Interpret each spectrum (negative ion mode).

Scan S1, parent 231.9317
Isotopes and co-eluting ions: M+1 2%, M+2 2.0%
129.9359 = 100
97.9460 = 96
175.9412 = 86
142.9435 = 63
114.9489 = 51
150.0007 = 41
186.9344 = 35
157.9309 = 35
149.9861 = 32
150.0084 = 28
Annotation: Reads as inorganic or metal-containing ion. Estimated probability 0.80. RT 11.3 min. Energy setting: 35.

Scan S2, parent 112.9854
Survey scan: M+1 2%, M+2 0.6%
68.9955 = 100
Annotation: Likely Trifluoroacetic acid, O=C(O)C(F)(F)F (C2HF3O2, [M-H]-). A better scan would help confirm this. Estimated probability 0.77. RT 11.9 min. Energy setting: 35.
Chance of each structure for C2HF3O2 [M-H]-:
  77% Trifluoroacetic acid, O=C(O)C(F)(F)F
  23% something else
Fragment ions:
  68.9955 CF3- (loss of CO2)

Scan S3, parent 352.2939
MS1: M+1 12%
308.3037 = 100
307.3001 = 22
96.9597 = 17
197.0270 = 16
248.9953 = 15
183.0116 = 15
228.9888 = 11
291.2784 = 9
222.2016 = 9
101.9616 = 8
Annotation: Ion formula C22H39O3-; adduct and structure open. What was isolated is the M+1 isotope of that ion. RT 11.5 min. Energy setting: 35.

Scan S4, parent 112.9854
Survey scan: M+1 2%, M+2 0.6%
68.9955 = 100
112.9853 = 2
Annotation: Likely Trifluoroacetic acid, O=C(O)C(F)(F)F (C2HF3O2, [M-H]-). A better scan would help confirm this. Estimated probability 0.77. RT 11.4 min. Energy setting: 35.
Chance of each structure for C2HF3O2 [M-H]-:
  77% Trifluoroacetic acid, O=C(O)C(F)(F)F
  23% something else
Fragment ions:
  68.9955 CF3- (loss of CO2)
  112.9853 C2F3O2- (precursor)

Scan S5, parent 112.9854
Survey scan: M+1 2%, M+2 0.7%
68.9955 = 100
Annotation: Likely Trifluoroacetic acid, O=C(O)C(F)(F)F (C2HF3O2, [M-H]-). Class: Carboxylic acids and derivatives. A better scan would help confirm this. Estimated probability 0.77. RT 11.8 min. Energy setting: 35.
Chance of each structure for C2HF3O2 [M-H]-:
  77% Trifluoroacetic acid, O=C(O)C(F)(F)F
  23% something else
Fragment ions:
  68.9955 CF3- (loss of CO2)

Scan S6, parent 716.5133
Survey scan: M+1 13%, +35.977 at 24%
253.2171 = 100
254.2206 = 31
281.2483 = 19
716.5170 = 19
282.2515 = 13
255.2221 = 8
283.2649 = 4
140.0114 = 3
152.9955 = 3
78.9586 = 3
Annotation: Ion formula probably C39H73NO8P-. What was isolated is the M+2 isotope of that ion. Estimated probability 0.51. RT 11.4 min. Energy setting: 35.

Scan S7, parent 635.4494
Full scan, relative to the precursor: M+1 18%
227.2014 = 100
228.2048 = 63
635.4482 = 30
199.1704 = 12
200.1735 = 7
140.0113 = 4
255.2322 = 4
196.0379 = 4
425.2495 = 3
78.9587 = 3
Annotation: A weak lead: PE 28:0, C33H66NO8P, [M-H]-. What was isolated is the M+1 isotope of that ion. Estimated probability 0.55. RT 11.4 min. Energy setting: 35.

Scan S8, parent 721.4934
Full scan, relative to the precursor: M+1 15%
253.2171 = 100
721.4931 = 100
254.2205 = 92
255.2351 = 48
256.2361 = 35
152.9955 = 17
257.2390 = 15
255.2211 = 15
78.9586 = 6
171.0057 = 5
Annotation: Ion formula C38H72O10P-; adduct and structure open. What was isolated is the M+2 isotope of that ion. RT 11.8 min. Energy setting: 35.

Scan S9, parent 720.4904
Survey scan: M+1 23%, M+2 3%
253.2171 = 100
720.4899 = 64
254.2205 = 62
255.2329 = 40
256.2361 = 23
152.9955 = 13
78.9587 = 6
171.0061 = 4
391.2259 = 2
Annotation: Ion formula probably C38H72O10P-. RT 11.8 min. Energy setting: 35.

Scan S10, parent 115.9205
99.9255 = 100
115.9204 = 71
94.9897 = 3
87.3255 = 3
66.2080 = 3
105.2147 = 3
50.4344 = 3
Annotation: Reads as inorganic or metal-containing ion. A better scan would help confirm this. Estimated probability 0.78. RT 11.6 min. Energy setting: 35.

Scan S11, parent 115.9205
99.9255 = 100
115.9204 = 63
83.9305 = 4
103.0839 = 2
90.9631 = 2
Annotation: Reads as inorganic or metal-containing ion. Estimated probability 0.65. RT 11.8 min. Energy setting: 35.

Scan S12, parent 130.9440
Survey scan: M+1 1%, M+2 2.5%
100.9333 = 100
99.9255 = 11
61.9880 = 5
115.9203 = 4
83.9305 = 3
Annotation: Reads as inorganic or metal-containing ion. Estimated probability 0.80. RT 11.8 min. Energy setting: 35.

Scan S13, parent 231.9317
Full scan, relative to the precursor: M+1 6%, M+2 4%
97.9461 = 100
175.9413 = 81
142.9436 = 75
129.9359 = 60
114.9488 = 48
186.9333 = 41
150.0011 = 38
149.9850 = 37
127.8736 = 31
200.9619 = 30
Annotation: Reads as inorganic or metal-containing ion. Estimated probability 0.80. RT 11.7 min. Energy setting: 35.

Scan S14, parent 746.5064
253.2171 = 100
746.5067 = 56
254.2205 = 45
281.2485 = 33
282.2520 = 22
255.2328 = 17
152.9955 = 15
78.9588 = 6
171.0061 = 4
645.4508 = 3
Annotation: Ion formula probably C40H74O10P-. RT 11.6 min. Energy setting: 35.

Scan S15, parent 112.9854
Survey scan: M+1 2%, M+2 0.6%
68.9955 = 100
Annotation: Likely Trifluoroacetic acid, O=C(O)C(F)(F)F (C2HF3O2, [M-H]-). A better scan would help confirm this. Estimated probability 0.77. RT 11.6 min. Energy setting: 35.
Chance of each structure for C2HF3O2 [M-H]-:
  77% Trifluoroacetic acid, O=C(O)C(F)(F)F
  23% something else
Fragment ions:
  68.9955 CF3- (loss of CO2)

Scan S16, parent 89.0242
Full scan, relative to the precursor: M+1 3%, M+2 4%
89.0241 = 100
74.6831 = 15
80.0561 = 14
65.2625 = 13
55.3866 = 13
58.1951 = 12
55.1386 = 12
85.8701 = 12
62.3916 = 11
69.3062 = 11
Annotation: Ion formula probably C3H5O3-. May be an in-source fragment. Much of the strong signal is not assigned to this ion. RT 11.4 min. Energy setting: 35.

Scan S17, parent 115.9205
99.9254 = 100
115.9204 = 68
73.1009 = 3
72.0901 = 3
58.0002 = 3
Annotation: Reads as inorganic or metal-containing ion. Estimated probability 0.65. RT 11.4 min. Energy setting: 35.

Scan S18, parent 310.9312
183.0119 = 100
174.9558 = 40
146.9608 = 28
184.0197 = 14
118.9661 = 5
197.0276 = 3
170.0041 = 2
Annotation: Reads as inorganic or metal-containing ion. A better scan would help confirm this. Estimated probability 0.78. The spectrum may be mixed. RT 11.9 min. Energy setting: 35.

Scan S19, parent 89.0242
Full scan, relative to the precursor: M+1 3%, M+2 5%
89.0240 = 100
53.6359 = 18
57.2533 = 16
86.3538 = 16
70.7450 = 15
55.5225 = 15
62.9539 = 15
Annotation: Ion formula probably C3H5O3-. May be an in-source fragment. RT 11.6 min. Energy setting: 35.

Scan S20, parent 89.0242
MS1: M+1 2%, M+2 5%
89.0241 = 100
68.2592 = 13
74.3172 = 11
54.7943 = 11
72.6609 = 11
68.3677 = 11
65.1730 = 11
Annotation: Ion formula probably C3H5O3-. May be an in-source fragment. RT 11.7 min. Energy setting: 35.

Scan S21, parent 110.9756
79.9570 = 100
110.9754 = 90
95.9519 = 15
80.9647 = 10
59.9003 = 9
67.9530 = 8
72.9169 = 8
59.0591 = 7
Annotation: Likely Methyl bisulfate, COS(=O)(=O)O (CH4O4S, [M-H]-). Estimated probability 0.80. RT 11.8 min. Energy setting: 35.
Chance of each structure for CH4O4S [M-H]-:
  80% Methyl bisulfate, COS(=O)(=O)O
  20% something else
Fragment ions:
  80.9647 HO3S- (loss of CH2O)
  110.9754 CH3O4S- (precursor)

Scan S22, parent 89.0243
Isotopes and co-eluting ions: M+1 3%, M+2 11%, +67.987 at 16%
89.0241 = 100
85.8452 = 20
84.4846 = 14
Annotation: Ion formula probably C3H5O3-. May be an in-source fragment. RT 11.9 min. Energy setting: 35.

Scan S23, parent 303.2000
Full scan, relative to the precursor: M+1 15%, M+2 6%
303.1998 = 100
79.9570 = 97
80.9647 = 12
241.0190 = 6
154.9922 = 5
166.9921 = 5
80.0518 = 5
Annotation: Ion formula probably C16H31O3S-. Estimated probability 0.54. RT 11.7 min. Energy setting: 35.
Fragment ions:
  80.9647 HO3S-
  303.1998 C16H31O3S- (precursor)

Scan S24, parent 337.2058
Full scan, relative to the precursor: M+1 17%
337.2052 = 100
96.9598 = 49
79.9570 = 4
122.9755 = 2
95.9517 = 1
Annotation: Likely 2-tetradecoxyethyl hydrogen sulfate, CCCCCCCCCCCCCCOCCOS(=O)(=O)O or a close isomer (C16H34O5S, [M-H]-). Class: Organic sulfuric acids and derivatives. Estimated probability 0.79. RT 11.5 min. Energy setting: 35.
Chance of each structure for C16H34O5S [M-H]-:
  79% 2-tetradecoxyethyl hydrogen sulfate, CCCCCCCCCCCCCCOCCOS(=O)(=O)O
  21% something else
Fragment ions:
  96.9598 HO4S-
  122.9755 C2H3O4S-
  337.2052 C16H33O5S- (precursor)

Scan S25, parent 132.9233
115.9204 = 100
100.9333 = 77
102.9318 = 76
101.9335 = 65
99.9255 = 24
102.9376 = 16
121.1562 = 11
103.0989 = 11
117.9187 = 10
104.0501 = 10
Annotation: Reads as inorganic or metal-containing ion. Estimated probability 0.80. RT 11.6 min. Energy setting: 35.

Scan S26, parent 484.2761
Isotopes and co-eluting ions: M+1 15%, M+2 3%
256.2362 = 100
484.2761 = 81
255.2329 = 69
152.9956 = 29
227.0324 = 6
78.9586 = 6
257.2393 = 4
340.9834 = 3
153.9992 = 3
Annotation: Ion formula C22H44O9P-; adduct and structure open. What was isolated is the M+1 isotope of that ion. RT 11.5 min. Energy setting: 35.

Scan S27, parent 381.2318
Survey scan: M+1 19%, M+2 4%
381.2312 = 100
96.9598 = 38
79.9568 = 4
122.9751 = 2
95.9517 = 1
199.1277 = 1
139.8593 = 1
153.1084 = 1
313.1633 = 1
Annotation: [M-H]- of C18H38O6S; a weak lead is 2-(2-tetradecoxyethoxy)ethyl hydrogen sulfate, CCCCCCCCCCCCCCOCCOCCOS(=O)(=O)O or something close to it. Class: Organic sulfuric acids and derivatives. Estimated probability 0.60. RT 11.6 min. Energy setting: 35.
Chance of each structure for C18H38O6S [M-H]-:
  60% 2-(2-tetradecoxyethoxy)ethyl hydrogen sulfate, CCCCCCCCCCCCCCOCCOCCOS(=O)(=O)O
  40% something else
Fragment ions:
  96.9598 HO4S-
  122.9751 C2H3O4S-
  381.2312 C18H37O6S- (precursor)

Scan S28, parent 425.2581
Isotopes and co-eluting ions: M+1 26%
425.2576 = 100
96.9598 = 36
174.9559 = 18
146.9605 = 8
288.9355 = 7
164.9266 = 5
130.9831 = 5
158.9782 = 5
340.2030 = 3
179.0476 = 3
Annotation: [M-H]- of C20H42O7S; a weak lead is 2-[2-(2-tetradecoxyethoxy)ethoxy]ethyl hydrogen sulfate, CCCCCCCCCCCCCCOCCOCCOCCOS(=O)(=O)O or something close to it. RT 11.9 min. Energy setting: 35.

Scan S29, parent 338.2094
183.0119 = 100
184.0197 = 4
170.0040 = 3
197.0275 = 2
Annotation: Ion formula probably C16H33O5S-. What was isolated is the M+1 isotope of that ion. RT 11.5 min. Energy setting: 35.

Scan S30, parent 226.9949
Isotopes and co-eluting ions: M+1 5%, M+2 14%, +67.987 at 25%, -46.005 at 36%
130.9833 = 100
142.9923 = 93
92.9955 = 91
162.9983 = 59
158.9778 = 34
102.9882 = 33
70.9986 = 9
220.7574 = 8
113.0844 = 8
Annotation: Ion formula C5H2F7O2-; adduct and structure open. Estimated probability 0.99. RT 11.7 min. Energy setting: 35.
Fragment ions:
  92.9955 C3F3-
  142.9923 C4F5- (loss of CH2F2O2)
  162.9983 C4HF6- (loss of CHFO2)

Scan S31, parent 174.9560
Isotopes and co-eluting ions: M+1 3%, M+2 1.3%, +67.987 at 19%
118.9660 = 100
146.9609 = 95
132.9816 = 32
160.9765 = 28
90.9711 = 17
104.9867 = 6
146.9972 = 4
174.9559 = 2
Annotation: Reads as calcium adduct ion (CaC3H3O6-). Estimated probability 0.89. RT 11.8 min. Energy setting: 35.

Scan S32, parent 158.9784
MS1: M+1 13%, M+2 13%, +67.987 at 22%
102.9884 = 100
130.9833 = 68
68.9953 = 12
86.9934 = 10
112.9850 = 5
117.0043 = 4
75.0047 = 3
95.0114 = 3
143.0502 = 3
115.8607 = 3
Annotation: Reads as magnesium adduct ion (MgC3H3O6-). Estimated probability 0.86. RT 11.8 min. Energy setting: 35.

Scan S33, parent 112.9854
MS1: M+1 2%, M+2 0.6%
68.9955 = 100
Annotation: Likely Trifluoroacetic acid, O=C(O)C(F)(F)F (C2HF3O2, [M-H]-). A better scan would help confirm this. Estimated probability 0.77. RT 11.7 min. Energy setting: 35.
Chance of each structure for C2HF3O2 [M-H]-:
  77% Trifluoroacetic acid, O=C(O)C(F)(F)F
  23% something else
Fragment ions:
  68.9955 CF3- (loss of CO2)

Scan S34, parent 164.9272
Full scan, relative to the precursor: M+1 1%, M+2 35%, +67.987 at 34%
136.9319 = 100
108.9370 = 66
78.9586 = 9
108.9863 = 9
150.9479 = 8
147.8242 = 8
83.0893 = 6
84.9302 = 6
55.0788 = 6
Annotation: Reads as inorganic or metal-containing ion. Estimated probability 0.80. RT 11.9 min. Energy setting: 35.

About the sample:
Sample origin: Vibrio cholerae
Instrument: Thermo Fusion Orbitrap
Material: bacterial cells
Strain: N16961 background
Method: rp neg
Sample: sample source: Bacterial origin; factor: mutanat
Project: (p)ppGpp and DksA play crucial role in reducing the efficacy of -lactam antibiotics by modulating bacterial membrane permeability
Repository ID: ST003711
